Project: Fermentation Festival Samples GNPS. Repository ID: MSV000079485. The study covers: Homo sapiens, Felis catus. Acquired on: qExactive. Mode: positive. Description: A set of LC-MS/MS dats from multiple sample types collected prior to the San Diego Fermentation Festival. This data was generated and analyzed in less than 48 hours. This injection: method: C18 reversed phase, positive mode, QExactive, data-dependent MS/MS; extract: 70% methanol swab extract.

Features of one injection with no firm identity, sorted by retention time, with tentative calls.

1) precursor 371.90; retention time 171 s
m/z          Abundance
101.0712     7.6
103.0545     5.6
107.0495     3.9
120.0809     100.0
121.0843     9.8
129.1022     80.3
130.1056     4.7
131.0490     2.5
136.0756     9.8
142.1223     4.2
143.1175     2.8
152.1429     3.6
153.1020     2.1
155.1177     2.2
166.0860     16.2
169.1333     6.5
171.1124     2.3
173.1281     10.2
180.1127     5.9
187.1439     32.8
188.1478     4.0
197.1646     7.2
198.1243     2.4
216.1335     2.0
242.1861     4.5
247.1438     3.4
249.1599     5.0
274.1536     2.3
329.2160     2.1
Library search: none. Formula: undetermined. By mass alone: 136.0756 C8H10NO+, 129.1022 C6H13N2O+, 120.0809 C8H10N+, 103.0545 C8H7+, 101.0712 C4H9N2O+. Possible markers: 120.0809 (phenylalanine immonium).

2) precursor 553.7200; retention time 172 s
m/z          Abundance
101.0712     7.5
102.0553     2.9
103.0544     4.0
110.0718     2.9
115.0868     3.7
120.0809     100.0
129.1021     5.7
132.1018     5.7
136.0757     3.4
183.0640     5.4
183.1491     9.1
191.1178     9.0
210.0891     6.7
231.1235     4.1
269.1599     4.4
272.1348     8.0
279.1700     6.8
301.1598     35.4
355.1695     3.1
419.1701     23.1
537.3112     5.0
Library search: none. Formula: undetermined. By mass alone: 132.1018 C6H14NO2+, 129.1021 C6H13N2O+, 120.0809 C8H10N+, 101.0712 C4H9N2O+. Possible markers: 120.0809 (phenylalanine immonium).

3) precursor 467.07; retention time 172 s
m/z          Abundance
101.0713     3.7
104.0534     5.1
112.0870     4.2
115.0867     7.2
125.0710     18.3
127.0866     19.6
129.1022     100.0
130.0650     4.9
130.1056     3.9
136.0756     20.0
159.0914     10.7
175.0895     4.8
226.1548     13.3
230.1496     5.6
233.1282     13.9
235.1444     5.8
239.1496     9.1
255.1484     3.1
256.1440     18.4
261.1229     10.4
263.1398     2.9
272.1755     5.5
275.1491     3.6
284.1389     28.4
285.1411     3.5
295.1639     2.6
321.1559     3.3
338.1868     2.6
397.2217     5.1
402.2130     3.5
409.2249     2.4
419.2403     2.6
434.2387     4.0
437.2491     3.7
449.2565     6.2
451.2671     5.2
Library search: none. Formula: undetermined. By mass alone: 159.0914 C10H11N2+, 136.0756 C8H10NO+, 129.1022 C6H13N2O+, 127.0866 C6H11N2O+, 125.0710 C6H9N2O+, 115.0867 C5H11N2O+. Possible markers: 136.0756 (tyrosine immonium).

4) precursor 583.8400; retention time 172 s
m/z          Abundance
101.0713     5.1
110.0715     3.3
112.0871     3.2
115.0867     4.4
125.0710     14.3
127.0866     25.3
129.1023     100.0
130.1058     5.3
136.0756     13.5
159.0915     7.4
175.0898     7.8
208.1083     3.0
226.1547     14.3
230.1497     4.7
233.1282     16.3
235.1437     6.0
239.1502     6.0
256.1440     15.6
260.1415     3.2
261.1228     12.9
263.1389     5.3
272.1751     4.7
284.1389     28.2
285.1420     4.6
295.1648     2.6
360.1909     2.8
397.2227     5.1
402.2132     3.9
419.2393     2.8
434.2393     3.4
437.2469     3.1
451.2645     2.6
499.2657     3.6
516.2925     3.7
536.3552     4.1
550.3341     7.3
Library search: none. Formula: undetermined. By mass alone: 159.0915 C10H11N2+, 136.0756 C8H10NO+, 129.1023 C6H13N2O+, 127.0866 C6H11N2O+, 125.0710 C6H9N2O+, 101.0713 C4H9N2O+.

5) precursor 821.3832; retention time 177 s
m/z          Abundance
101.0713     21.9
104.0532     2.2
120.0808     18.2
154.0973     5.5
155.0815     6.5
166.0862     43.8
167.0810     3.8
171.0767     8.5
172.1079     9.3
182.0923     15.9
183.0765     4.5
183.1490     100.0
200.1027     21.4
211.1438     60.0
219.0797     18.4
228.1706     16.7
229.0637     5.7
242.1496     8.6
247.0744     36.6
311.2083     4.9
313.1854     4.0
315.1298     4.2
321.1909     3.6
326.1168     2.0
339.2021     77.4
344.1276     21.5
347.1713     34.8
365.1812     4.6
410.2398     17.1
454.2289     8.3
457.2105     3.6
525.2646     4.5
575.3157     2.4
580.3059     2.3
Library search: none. Formula: undetermined. By mass alone: 172.1079 C7H14N3O2+, 171.0767 C7H11N2O3+, 155.0815 C7H11N2O2+, 154.0973 C7H12N3O+, 120.0808 C8H10N+, 101.0713 C4H9N2O+. Possible markers: 120.0808 (phenylalanine immonium).

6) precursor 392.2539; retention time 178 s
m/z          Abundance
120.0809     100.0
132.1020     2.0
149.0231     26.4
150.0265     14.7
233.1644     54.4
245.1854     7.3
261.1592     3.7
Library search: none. Formula: undetermined. By mass alone: 120.0809 C8H10N+. Possible markers: 120.0809 (phenylalanine immonium).

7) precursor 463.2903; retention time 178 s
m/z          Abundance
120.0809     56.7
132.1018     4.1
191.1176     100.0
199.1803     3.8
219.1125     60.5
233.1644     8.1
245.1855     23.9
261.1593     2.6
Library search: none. Formula: undetermined. By mass alone: 120.0809 C8H10N+. Possible markers: 120.0809 (phenylalanine immonium).

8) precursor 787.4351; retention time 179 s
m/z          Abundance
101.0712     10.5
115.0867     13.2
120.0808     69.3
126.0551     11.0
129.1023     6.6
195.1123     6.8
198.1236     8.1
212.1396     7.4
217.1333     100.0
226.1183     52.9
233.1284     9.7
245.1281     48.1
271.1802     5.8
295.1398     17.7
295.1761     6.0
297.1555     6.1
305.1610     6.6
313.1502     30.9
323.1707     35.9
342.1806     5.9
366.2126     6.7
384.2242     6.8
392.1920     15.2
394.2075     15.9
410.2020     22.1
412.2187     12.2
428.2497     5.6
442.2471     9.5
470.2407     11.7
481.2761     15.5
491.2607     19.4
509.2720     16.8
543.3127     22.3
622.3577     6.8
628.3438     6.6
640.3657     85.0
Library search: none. Formula: undetermined. By mass alone: 129.1023 C6H13N2O+, 126.0551 C6H8NO2+, 120.0808 C8H10N+, 115.0867 C5H11N2O+, 101.0712 C4H9N2O+. Possible markers: 120.0808 (phenylalanine immonium).

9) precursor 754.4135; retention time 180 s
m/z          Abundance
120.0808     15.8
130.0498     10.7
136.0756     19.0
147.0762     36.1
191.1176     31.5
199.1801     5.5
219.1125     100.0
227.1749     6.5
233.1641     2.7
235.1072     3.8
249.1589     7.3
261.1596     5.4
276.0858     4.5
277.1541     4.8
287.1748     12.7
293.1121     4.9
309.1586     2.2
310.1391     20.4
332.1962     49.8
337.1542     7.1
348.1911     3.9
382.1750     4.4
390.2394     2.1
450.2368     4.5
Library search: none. Formula: undetermined. By mass alone: 147.0762 C5H11N2O3+, 136.0756 C8H10NO+, 130.0498 C5H8NO3+, 120.0808 C8H10N+. Possible markers: 136.0756 (tyrosine immonium), 120.0808 (phenylalanine immonium).

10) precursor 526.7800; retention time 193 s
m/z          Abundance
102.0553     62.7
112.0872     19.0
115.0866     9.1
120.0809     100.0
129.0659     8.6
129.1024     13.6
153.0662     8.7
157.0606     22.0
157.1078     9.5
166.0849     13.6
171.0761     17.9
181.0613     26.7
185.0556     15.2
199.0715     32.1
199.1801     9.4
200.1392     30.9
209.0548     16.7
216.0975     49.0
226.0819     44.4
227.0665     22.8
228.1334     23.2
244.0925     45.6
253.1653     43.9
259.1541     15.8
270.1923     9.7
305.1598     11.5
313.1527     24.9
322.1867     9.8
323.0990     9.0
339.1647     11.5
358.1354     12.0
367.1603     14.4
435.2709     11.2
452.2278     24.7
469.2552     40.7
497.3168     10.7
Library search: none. Formula: undetermined. By mass alone: 171.0761 C7H11N2O3+, 157.1078 C6H13N4O+, 157.0606 C6H9N2O3+, 153.0662 C7H9N2O2+, 129.1024 C6H13N2O+, 129.0659 C5H9N2O2+, 120.0809 C8H10N+, 115.0866 C5H11N2O+, 102.0553 C4H8NO2+. Possible markers: 120.0809 (phenylalanine immonium).

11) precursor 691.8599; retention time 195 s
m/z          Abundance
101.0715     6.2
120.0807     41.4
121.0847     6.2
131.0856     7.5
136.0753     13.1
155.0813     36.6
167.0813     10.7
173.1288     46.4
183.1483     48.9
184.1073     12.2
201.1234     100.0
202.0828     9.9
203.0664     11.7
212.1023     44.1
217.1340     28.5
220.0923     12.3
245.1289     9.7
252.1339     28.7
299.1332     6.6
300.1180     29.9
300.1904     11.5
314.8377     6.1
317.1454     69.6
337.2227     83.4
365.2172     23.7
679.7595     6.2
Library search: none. Formula: undetermined. By mass alone: 167.0813 C8H11N2O2+, 155.0813 C7H11N2O2+, 131.0856 C10H11+, 120.0807 C8H10N+, 101.0715 C4H9N2O+. Possible markers: 120.0807 (phenylalanine immonium).

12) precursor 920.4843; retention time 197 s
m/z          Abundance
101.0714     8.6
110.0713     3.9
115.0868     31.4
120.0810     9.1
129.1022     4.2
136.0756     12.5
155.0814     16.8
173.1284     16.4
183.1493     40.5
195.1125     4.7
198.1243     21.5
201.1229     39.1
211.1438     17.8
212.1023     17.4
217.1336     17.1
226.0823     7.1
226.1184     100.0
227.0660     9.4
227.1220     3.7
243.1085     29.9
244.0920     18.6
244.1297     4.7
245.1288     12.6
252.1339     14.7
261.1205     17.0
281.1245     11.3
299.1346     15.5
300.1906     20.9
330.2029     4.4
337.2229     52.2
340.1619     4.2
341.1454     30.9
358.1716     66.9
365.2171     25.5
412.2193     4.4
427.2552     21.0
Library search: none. Formula: undetermined. By mass alone: 173.1284 C8H17N2O2+, 155.0814 C7H11N2O2+, 136.0756 C8H10NO+, 120.0810 C8H10N+, 115.0868 C5H11N2O+, 101.0714 C4H9N2O+.

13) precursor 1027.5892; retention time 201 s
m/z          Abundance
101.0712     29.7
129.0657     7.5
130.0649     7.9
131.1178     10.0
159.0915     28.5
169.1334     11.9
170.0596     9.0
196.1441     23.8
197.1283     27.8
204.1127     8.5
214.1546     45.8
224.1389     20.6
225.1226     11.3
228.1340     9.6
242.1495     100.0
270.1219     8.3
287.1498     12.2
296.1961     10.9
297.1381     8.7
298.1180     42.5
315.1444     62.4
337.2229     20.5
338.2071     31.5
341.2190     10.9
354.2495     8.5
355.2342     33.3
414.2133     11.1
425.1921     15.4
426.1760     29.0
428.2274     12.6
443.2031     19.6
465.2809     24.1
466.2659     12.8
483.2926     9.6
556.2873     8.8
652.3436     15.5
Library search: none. Formula: undetermined. By mass alone: 169.1334 C9H17N2O+, 159.0915 C10H11N2+, 131.1178 C6H15N2O+, 130.0649 C9H8N+, 129.0657 C5H9N2O2+, 101.0712 C4H9N2O+. Possible markers: 159.0915 (tryptophan immonium).

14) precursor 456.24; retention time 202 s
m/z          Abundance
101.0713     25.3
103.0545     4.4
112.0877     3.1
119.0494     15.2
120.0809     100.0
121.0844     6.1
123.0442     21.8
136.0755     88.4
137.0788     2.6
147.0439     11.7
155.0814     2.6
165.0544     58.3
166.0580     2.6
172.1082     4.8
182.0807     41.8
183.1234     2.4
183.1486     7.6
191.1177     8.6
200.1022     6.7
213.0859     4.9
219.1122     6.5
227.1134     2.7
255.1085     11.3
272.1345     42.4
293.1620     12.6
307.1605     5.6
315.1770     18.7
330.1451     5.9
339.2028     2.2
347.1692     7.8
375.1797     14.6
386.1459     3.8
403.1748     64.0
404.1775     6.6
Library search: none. Formula: undetermined. By mass alone: 136.0755 C8H10NO+, 123.0442 C7H7O2+, 120.0809 C8H10N+, 101.0713 C4H9N2O+. Possible markers: 136.0755 (tyrosine immonium), 120.0809 (phenylalanine immonium).

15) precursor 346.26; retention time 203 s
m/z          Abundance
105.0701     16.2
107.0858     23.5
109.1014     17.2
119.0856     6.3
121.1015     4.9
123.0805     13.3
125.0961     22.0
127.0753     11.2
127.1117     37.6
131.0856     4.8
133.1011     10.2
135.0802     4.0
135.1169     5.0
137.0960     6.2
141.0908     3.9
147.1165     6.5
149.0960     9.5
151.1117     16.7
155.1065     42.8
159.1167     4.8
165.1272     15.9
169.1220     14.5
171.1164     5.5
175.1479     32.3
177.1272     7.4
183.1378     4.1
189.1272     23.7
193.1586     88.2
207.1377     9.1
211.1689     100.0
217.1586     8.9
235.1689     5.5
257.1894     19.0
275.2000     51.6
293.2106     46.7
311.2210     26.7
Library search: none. Formula: undetermined. By mass alone: 155.1065 C9H15O2+, 137.0960 C9H13O+, 133.1011 C10H13+, 127.1117 C8H15O+, 127.0753 C7H11O2+, 125.0961 C8H13O+, 123.0805 C8H11O+, 119.0856 C9H11+, 109.1014 C8H13+, 107.0858 C8H11+, 105.0701 C8H9+.

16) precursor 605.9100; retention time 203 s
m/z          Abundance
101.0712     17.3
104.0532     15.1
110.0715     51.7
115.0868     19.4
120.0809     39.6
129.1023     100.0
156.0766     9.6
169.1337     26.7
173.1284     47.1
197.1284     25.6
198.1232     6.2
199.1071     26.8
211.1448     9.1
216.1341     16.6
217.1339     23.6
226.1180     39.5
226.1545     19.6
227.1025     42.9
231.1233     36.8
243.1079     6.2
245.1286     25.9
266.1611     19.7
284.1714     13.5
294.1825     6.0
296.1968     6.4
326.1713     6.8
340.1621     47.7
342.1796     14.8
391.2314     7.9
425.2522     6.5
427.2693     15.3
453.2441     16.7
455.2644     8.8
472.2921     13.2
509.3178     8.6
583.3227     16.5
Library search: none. Formula: undetermined. By mass alone: 173.1284 C8H17N2O2+, 169.1337 C9H17N2O+, 156.0766 C6H10N3O2+, 129.1023 C6H13N2O+, 120.0809 C8H10N+, 115.0868 C5H11N2O+, 101.0712 C4H9N2O+. Possible markers: 120.0809 (phenylalanine immonium).
